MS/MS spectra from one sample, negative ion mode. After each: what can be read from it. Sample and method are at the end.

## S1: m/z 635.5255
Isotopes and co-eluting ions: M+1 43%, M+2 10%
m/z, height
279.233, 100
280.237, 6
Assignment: Ion formula probably C39H71O6-. Eluted at 388 s. Collision energy 28.
Assigned peaks: 279.233 C18H31O2-

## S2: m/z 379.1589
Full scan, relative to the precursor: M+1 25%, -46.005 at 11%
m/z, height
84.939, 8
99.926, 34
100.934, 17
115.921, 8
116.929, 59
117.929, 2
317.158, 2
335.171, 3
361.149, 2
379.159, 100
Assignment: Likely metal adduct ion. Eluted at 386 s. Collision energy 28.

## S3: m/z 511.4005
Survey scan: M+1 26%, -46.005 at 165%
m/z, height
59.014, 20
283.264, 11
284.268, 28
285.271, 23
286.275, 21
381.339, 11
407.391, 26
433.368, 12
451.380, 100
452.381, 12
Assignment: Ion formula probably C30H55O6-. A better scan would help confirm this. Eluted at 379 s. Collision energy 28.
Assigned peaks: 59.014 C2H3O2- | 283.264 C18H35O2- | 381.339 C24H45O3- | 407.391 C27H51O2- | 433.368 C28H49O3- (loss of C2H6O3) | 451.380 C28H51O4- (loss of C2H4O2)

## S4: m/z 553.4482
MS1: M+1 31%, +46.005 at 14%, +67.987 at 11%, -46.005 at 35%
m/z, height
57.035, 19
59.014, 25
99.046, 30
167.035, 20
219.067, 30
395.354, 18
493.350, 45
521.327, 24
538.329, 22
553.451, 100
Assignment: Ion formula probably C33H61O6-. Eluted at 395 s. Collision energy 28.
Assigned peaks: 57.035 C3H5O- | 59.014 C2H3O2- | 99.046 C5H7O2- | 167.035 C8H7O4- | 395.354 C25H47O3- | 553.451 C33H61O6- (precursor)

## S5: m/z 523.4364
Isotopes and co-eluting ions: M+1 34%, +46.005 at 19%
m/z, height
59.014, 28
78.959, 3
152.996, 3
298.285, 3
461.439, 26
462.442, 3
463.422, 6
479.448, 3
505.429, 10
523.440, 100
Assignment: Ion formula probably C32H59O5-. Eluted at 389 s. Collision energy 28.
Assigned peaks: 59.014 C2H3O2- | 461.439 C31H57O2- (loss of CH2O3) | 479.448 C31H59O3- (loss of CO2) | 505.429 C32H57O4- (loss of H2O) | 523.440 C32H59O5- (precursor)

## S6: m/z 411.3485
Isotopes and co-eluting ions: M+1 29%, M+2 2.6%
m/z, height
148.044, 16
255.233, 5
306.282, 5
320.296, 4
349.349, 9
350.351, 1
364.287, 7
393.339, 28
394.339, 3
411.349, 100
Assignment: Ion formula C25H47O4-; adduct and structure open. A better scan would help confirm this. Eluted at 382 s. Collision energy 28.
Assigned peaks: 255.233 C16H31O2- | 349.349 C24H45O- (loss of CH2O3) | 393.339 C25H45O3- (loss of H2O) | 411.349 C25H47O4- (precursor)

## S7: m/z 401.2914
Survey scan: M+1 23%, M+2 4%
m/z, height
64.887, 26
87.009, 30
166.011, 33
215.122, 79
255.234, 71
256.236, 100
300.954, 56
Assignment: Ion formula C22H41O6-; adduct and structure open. Much of the strong signal is not assigned to this ion. Eluted at 392 s. Collision energy 28.

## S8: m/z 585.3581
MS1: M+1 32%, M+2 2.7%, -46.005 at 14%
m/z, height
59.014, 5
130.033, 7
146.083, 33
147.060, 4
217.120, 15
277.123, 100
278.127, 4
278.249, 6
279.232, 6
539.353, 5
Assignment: Ion formula probably C30H53N2O7S-. Eluted at 393 s. Collision energy 28.
Assigned peaks: 59.014 C2H3O2- | 130.033 C5H8NOS- | 146.083 C6H12NO3- | 147.060 C5H11N2OS- | 217.120 C9H17N2O4- | 278.249 C18H32NO- | 279.232 C18H31O2- | 539.353 C29H51N2O5S- (loss of CH2O2)

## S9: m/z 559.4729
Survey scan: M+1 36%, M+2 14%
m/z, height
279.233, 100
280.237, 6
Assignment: Ion formula probably C36H63O4-. Eluted at 386 s. Collision energy 28.
Assigned peaks: 279.233 C18H31O2-

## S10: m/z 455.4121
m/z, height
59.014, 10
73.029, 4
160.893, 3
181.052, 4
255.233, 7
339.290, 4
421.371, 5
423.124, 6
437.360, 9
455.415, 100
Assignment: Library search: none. Formula: undetermined. By mass alone: 73.029 C3H5O2-, 59.014 C2H3O2-. The spectrum may be mixed. Eluted at 390 s. Collision energy 28.

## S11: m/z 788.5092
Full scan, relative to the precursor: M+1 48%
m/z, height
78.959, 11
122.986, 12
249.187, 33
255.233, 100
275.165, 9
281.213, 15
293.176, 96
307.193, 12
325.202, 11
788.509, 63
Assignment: Ion formula probably C41H75NO11P-. Eluted at 377 s. Collision energy 28.
Assigned peaks: 78.959 O3P- | 122.986 C2H4O4P- | 249.187 C16H25O2- | 255.233 C16H31O2- | 275.165 C17H23O3- | 281.213 C17H29O3- | 293.176 C17H25O4- | 307.193 C18H27O4- | 325.202 C18H29O5- | 788.509 C41H75NO11P- (precursor)

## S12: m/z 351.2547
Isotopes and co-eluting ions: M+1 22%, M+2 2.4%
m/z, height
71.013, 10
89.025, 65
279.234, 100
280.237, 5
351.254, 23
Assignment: A weak lead: FA 18:2 ester of lactic acid, C21H36O4, [M-H]-. Eluted at 382 s. Collision energy 28.
Assigned peaks: 71.013 C3H3O2- | 89.025 C3H5O3- | 279.234 C18H31O2- (loss of C3H4O2) | 351.254 C21H35O4- (precursor)

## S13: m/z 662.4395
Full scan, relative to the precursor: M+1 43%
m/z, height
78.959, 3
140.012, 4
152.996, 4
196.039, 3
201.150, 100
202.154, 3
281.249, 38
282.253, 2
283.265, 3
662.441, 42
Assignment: A weak lead: PE 29:1;O, C34H66NO9P, [M-H]-. Eluted at 387 s. Collision energy 28.
Assigned peaks: 152.996 C3H6O5P- | 201.150 C11H21O3- | 281.249 C18H33O2- | 662.441 C34H65NO9P- (precursor)

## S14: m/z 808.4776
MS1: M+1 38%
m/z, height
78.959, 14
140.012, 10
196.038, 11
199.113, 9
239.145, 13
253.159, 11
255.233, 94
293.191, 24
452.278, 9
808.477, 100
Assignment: Ion formula probably C43H71NO11P-. Another ion of the same compound would help confirm this. Eluted at 390 s. Collision energy 28.
Assigned peaks: 78.959 O3P- | 140.012 C2H7NO4P- | 196.038 C5H11NO5P- | 199.113 C14H15O- | 239.145 C17H19O- | 253.159 C18H21O- | 255.233 C16H31O2- | 293.191 C21H25O- | 452.278 C21H43NO7P- | 808.477 C43H71NO11P- (precursor)

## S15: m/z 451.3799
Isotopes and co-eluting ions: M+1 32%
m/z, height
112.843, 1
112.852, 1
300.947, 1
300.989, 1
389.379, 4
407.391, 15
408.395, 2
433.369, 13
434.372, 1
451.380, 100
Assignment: A weak lead: FA 28:2;O2, C28H52O4, [M-H]-. Eluted at 384 s. Collision energy 28.
Assigned peaks: 389.379 C27H49O- (loss of CH2O3) | 407.391 C27H51O2- (loss of CO2) | 433.369 C28H49O3- (loss of H2O) | 451.380 C28H51O4- (precursor)

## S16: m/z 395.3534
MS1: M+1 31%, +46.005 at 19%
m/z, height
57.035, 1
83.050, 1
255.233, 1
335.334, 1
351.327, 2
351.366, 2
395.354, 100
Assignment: Ion formula C25H47O3-; adduct and structure open. Eluted at 388 s. Collision energy 28.
Assigned peaks: 57.035 C3H5O- | 83.050 C5H7O- | 255.233 C16H31O2- | 351.327 C23H43O2- (loss of C2H4O) | 395.354 C25H47O3- (precursor)

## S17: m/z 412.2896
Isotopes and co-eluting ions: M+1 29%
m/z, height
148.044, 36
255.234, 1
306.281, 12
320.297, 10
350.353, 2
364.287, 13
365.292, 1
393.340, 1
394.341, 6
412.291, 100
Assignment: A weak lead: FA 18:1 amide of methionine, C23H43NO3S, [M-H]-. Eluted at 383 s. Collision energy 28.
Assigned peaks: 148.044 C5H10NO2S- | 306.281 C20H36NO- | 320.297 C21H38NO- (loss of C2H4O2S) | 364.287 C22H38NO3- (loss of CH4S) | 412.291 C23H42NO3S- (precursor)

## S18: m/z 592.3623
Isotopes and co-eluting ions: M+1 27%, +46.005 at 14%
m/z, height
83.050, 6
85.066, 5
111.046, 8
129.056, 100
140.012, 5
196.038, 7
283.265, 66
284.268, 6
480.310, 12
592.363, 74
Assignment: A weak lead: PE 24:1;O, C29H56NO9P, [M-H]-. Eluted at 395 s. Collision energy 28.
Assigned peaks: 83.050 C5H7O- | 85.066 C5H9O- | 111.046 C6H7O2- | 129.056 C6H9O3- | 140.012 C2H7NO4P- | 196.038 C5H11NO5P- | 283.265 C18H35O2- | 480.310 C23H47NO7P- | 592.363 C29H55NO9P- (precursor)

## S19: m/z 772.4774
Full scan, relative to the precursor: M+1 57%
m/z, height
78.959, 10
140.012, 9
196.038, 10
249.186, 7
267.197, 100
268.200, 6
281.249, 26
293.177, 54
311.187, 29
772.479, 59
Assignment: Ion formula probably C40H71NO11P-. Eluted at 385 s. Collision energy 28.
Assigned peaks: 78.959 O3P- | 140.012 C2H7NO4P- | 196.038 C5H11NO5P- | 249.186 C16H25O2- | 267.197 C16H27O3- | 281.249 C18H33O2- | 293.177 C17H25O4- | 311.187 C17H27O5- | 772.479 C40H71NO11P- (precursor)

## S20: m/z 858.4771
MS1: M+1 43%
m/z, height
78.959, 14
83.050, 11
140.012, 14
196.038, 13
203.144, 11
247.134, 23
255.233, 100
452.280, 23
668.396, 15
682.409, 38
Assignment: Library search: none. Formula: undetermined. Eluted at 388 s. Collision energy 28.

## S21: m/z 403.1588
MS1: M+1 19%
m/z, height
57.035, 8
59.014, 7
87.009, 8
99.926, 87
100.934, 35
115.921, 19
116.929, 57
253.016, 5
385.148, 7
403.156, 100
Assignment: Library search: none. Formula: undetermined. By mass alone: 87.009 C3H3O3-, 59.014 C2H3O2-, 57.035 C3H5O-. Eluted at 380 s. Collision energy 28.

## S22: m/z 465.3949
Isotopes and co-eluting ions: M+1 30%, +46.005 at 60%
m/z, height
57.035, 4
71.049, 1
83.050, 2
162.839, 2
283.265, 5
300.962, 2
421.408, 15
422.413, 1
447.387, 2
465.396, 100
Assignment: C29H53O4-; most likely C29H54O4 as [M-H]-. No structure assigned. Eluted at 379 s. Collision energy 28.

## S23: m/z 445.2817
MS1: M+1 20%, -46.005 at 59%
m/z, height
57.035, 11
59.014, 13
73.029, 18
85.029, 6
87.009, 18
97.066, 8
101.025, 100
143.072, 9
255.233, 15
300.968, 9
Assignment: Ion formula probably C23H41O8-. Eluted at 391 s. Collision energy 28.
Assigned peaks: 57.035 C3H5O- | 59.014 C2H3O2- | 73.029 C3H5O2- | 85.029 C4H5O2- | 87.009 C3H3O3- | 97.066 C6H9O- | 101.025 C4H5O3- | 143.072 C7H11O3- | 255.233 C16H31O2-

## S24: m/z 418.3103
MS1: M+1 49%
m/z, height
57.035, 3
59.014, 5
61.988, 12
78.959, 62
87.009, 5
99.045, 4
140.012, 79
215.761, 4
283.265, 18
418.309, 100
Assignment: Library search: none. Formula candidates: C22H45NO4P-, score 0.28. By mass alone: 87.009 C3H3O3-, 59.014 C2H3O2-. Eluted at 385 s. Collision energy 28.

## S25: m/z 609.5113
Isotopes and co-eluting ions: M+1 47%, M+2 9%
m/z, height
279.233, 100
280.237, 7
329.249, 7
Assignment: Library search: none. Formula candidates: C37H69O6-, score 0.90; C38H65N4O2-, score 0.10. Under C37H69O6-: main product ions: 329.249 C22H33O2-, 279.233 C18H31O2-. Eluted at 388 s. Collision energy 28.

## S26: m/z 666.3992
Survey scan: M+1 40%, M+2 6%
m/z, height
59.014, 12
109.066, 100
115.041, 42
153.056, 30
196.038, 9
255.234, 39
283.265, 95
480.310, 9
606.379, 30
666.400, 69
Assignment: A weak lead: PC 23:1;O, C31H60NO9P, [M+HCOO]-. Eluted at 382 s. Collision energy 28.
Assigned peaks: 59.014 C2H3O2- | 109.066 C7H9O- | 115.041 C5H7O3- | 153.056 C8H9O3- | 196.038 C5H11NO5P- | 255.234 C16H31O2- | 283.265 C18H35O2- | 480.310 C23H47NO7P- | 606.379 C30H57NO9P- (loss of C2H4O2) | 666.400 C32H61NO11P- (precursor)

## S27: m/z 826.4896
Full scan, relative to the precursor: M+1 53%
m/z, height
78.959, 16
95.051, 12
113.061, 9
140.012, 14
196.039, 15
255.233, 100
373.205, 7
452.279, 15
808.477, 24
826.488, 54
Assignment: A weak lead: PE 38:6;O4, C43H74NO12P, [M-H]-. Eluted at 390 s. Collision energy 28.
Assigned peaks: 78.959 O3P- | 95.051 C6H7O- | 113.061 C6H9O2- | 140.012 C2H7NO4P- | 196.039 C5H11NO5P- | 255.233 C16H31O2- | 452.279 C21H43NO7P- | 808.477 C43H71NO11P- (loss of H2O) | 826.488 C43H73NO12P- (precursor)

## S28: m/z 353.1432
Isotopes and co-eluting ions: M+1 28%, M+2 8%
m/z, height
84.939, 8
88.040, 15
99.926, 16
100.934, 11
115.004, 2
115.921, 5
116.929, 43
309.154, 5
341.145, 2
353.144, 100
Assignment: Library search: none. Formula: undetermined. Precursor loses CO2 to 309.154. By mass alone: 88.040 C3H6NO2-. Eluted at 377 s. Collision energy 28.

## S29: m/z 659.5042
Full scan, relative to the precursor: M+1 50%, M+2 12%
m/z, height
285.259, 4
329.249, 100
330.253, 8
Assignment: Ion formula probably C44H67O4-. Eluted at 383 s. Collision energy 28.
Assigned peaks: 285.259 C21H33- | 329.249 C22H33O2-

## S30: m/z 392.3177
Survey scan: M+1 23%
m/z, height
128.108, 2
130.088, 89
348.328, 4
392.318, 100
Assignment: Probably FA 18:2 amide of leucine, C24H43NO3, as [M-H]-. Eluted at 378 s. Collision energy 28.
Assigned peaks: 130.088 C6H12NO2- | 348.328 C23H42NO- (loss of CO2) | 392.318 C24H42NO3- (precursor)

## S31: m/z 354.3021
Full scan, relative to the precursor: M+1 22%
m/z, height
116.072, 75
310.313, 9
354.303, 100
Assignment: [M-H]- of C21H41NO3; a weak lead is N-Palmitoyl valine, CCCCCCCCCCCCCCCC(=O)NC(C(=O)O)C(C)C or something close to it. Class: Carboxylic acids and derivatives. Eluted at 394 s. Collision energy 28.
Assigned peaks: 116.072 C5H10NO2- | 310.313 C20H40NO- (loss of CO2) | 354.303 C21H40NO3- (precursor)
Candidates for C21H41NO3 [M-H]-, with the chance of each: N-Palmitoyl valine, CCCCCCCCCCCCCCCC(=O)NC(C(=O)O)C(C)C (0.64) | 2-(hexadecanoylamino)pentanoic acid, CCCCCCCCCCCCCCCC(=O)NC(CCC)C(=O)O (0.06) | other (0.30)

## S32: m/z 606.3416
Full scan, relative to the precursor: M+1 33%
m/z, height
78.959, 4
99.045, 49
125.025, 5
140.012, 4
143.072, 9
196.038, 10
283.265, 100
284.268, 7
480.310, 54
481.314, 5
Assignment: Probably PE 24:2;O2, C29H54NO10P, as [M-H]-. Eluted at 394 s. Collision energy 28.
Assigned peaks: 99.045 C5H7O2- | 125.025 C6H5O3- | 143.072 C7H11O3- | 196.038 C5H11NO5P- | 283.265 C18H35O2- | 480.310 C23H47NO7P-

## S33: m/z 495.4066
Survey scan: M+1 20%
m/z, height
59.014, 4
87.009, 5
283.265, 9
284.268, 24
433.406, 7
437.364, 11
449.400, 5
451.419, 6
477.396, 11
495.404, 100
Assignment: Ion formula C30H55O5-; adduct and structure open. Eluted at 388 s. Collision energy 28.
Assigned peaks: 59.014 C2H3O2- | 87.009 C3H3O3- | 283.265 C18H35O2- | 433.406 C29H53O2- (loss of CH2O3) | 437.364 C27H49O4- (loss of C3H6O) | 449.400 C29H53O3- (loss of CH2O2) | 477.396 C30H53O4- (loss of H2O) | 495.404 C30H55O5- (precursor)

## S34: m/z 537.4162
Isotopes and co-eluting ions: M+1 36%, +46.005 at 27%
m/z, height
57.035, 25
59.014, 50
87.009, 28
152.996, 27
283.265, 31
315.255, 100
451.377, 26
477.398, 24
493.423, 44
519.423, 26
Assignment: Ion formula probably C32H57O6-. This spectrum alone may not be enough to confirm it. Eluted at 382 s. Collision energy 28.
Assigned peaks: 57.035 C3H5O- | 59.014 C2H3O2- | 87.009 C3H3O3- | 283.265 C18H35O2- | 315.255 C18H35O4-

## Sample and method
Organism: Mus musculus
Mass spectrometer: Thermo Q Exactive HF hybrid Orbitrap
Run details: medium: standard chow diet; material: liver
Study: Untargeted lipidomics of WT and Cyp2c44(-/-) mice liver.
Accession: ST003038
